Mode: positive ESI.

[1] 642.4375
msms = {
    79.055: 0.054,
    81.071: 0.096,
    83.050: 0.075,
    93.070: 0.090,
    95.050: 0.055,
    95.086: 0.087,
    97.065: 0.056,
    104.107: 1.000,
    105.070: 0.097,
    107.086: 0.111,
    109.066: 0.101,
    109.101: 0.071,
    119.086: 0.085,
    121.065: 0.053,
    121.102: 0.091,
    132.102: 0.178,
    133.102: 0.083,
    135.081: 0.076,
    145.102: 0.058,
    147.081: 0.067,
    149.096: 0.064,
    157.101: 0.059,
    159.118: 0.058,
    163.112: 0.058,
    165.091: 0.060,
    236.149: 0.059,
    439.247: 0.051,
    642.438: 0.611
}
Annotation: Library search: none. Candidate ion formulas, none certain: C38H60NO7+ 0.56. If right, neutral C38H59NO7, [M+H]+. Under C38H60NO7+: assigned ions: 236.149 C10H22NO5+, 165.091 C10H13O2+, 163.112 C11H15O+, 159.118 C12H15+, 157.101 C12H13+, 149.096 C10H13O+, 147.081 C10H11O+, 135.081 C9H11O+, 132.102 C6H14NO2+, 121.102 C9H13+, 121.065 C8H9O+, 119.086 C9H11+, 109.101 C8H13+, 109.066 C7H9O+, 107.086 C8H11+, 105.070 C8H9+, 104.107 C5H14NO+, 97.065 C6H9O+, 95.086 C7H11+, 95.050 C6H7O+, 93.070 C7H9+, 83.050 C5H7O+, 81.071 C6H9+, 79.055 C6H7+. Elutes at 10.5 min.

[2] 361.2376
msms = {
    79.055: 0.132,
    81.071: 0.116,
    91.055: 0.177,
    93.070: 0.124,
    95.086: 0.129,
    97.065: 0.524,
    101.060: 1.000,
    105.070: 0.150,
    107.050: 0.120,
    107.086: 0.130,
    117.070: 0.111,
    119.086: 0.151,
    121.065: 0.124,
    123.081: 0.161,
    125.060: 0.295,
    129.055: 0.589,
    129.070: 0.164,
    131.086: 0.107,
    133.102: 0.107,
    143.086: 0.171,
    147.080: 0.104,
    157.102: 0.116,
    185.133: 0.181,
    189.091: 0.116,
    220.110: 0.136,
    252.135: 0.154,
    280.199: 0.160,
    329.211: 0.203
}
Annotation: Likely formula C22H32O4 ([M+H]+, ion C22H33O4+). Estimated probability 0.85. Elutes at 10.6 min.
Peak assignments: 79.055 = C6H7+ | 81.071 = C6H9+ | 91.055 = C7H7+ | 93.070 = C7H9+ | 95.086 = C7H11+ | 97.065 = C6H9O+ | 101.060 = C5H9O2+ | 105.070 = C8H9+ | 107.050 = C7H7O+ | 107.086 = C8H11+ | 117.070 = C9H9+ | 119.086 = C9H11+ | 121.065 = C8H9O+ | 123.081 = C8H11O+ | 125.060 = C7H9O2+ | 129.055 = C6H9O3+ | 129.070 = C10H9+ | 131.086 = C10H11+ | 143.086 = C11H11+ | 147.080 = C10H11O+ | 157.102 = C12H13+ | 185.133 = C14H17+ | 189.091 = C12H13O2+ | 220.110 = C13H16O3+•

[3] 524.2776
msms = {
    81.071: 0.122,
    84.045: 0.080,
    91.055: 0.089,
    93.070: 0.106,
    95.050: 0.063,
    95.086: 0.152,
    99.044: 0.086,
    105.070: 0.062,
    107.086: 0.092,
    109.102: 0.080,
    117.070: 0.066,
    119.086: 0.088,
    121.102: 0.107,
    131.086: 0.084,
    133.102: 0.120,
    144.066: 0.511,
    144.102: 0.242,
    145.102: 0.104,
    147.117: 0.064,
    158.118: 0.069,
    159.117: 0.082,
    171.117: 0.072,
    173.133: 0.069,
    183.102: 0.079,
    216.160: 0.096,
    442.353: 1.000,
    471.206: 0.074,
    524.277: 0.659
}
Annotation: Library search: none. No confident formula. Low-mass fragments fit 173.133 C13H17+, 159.117 C12H15+, 158.118 C8H16NO2+, 144.102 C7H14NO2+, 144.066 C6H10NO3+, 131.086 C10H11+, 121.102 C9H13+, 119.086 C9H11+, 117.070 C9H9+, 109.102 C8H13+, 107.086 C8H11+, 105.070 C8H9+, 99.044 C5H7O2+, 95.086 C7H11+, 95.050 C6H7O+, 93.070 C7H9+, 91.055 C7H7+, 84.045 C4H6NO+, 81.071 C6H9+. Elutes at 10.6 min.

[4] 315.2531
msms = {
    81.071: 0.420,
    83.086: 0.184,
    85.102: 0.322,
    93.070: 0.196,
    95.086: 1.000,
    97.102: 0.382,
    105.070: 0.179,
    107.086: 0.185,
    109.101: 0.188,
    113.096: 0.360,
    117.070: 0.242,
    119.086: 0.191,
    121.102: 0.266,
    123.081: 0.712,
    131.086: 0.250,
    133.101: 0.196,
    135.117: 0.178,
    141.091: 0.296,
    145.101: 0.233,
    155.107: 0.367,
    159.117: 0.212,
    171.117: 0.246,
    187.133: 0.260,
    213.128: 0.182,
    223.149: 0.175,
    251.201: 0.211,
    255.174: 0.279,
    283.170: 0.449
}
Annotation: Likely formula C18H34O4 ([M+H]+, ion C18H35O4+). Estimated probability 0.85. Elutes at 10.7 min.
Peak assignments: 81.071 = C6H9+ | 83.086 = C6H11+ | 85.102 = C6H13+ | 93.070 = C7H9+ | 95.086 = C7H11+ | 97.102 = C7H13+ | 105.070 = C8H9+ | 107.086 = C8H11+ | 109.101 = C8H13+ | 113.096 = C7H13O+ | 117.070 = C9H9+ | 119.086 = C9H11+ | 121.102 = C9H13+ | 123.081 = C8H11O+ | 131.086 = C10H11+ | 135.117 = C10H15+ | 141.091 = C8H13O2+ | 155.107 = C9H15O2+ | 159.117 = C12H15+ | 171.117 = C13H15+ | 187.133 = C10H19O3+ | 251.201 = C16H27O2+ (C2H8O2 lost)

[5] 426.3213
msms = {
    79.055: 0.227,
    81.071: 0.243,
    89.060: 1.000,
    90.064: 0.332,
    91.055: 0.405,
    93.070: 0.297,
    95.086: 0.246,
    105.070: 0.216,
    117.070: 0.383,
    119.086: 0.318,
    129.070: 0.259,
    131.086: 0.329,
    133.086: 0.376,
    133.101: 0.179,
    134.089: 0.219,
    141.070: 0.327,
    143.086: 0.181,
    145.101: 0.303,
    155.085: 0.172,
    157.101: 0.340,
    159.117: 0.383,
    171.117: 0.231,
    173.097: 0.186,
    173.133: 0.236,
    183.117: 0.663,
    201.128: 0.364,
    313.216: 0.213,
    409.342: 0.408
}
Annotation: Likely formula C24H40O5 ([M+NH4]+, ion C24H44NO5+). Estimated probability 0.86. Elutes at 10.9 min.
Peak assignments: 79.055 = C6H7+ | 81.071 = C6H9+ | 91.055 = C7H7+ | 93.070 = C7H9+ | 95.086 = C7H11+ | 105.070 = C8H9+ | 117.070 = C9H9+ | 119.086 = C9H11+ | 129.070 = C10H9+ | 131.086 = C10H11+ | 141.070 = C11H9+ | 143.086 = C11H11+ | 155.085 = C12H11+ | 157.101 = C12H13+ | 159.117 = C12H15+ | 171.117 = C13H15+ | 173.097 = C12H13O+ | 173.133 = C13H17+ | 183.117 = C14H15+ | 201.128 = C14H17O+ | 313.216 = C21H29O2+

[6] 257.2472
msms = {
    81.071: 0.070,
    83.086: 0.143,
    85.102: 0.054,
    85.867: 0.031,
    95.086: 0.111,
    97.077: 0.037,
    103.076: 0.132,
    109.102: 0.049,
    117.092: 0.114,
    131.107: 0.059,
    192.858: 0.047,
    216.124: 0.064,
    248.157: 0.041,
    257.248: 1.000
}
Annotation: Likely formula C16H32O2 ([M+H]+, ion C16H33O2+). Estimated probability 0.89. Elutes at 11.7 min.
Peak assignments: 81.071 = C6H9+ | 83.086 = C6H11+ | 85.102 = C6H13+ | 95.086 = C7H11+ | 103.076 = C5H11O2+ | 109.102 = C8H13+ | 117.092 = C6H13O2+ | 131.107 = C7H15O2+ | 257.248 = C16H33O2+ (precursor)
Possible structures for C16H32O2 [M+H]+ (probability): Methyl pentadecanoate, CCCCCCCCCCCCCCC(=O)OC: 39% | not listed: 61%

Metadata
Source given for the study: environmental samples
Mass spectrometer: Q Exactive
Sample: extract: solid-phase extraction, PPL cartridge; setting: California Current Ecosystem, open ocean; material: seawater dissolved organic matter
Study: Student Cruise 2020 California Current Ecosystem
Tags: DOM, Ocean, CCE
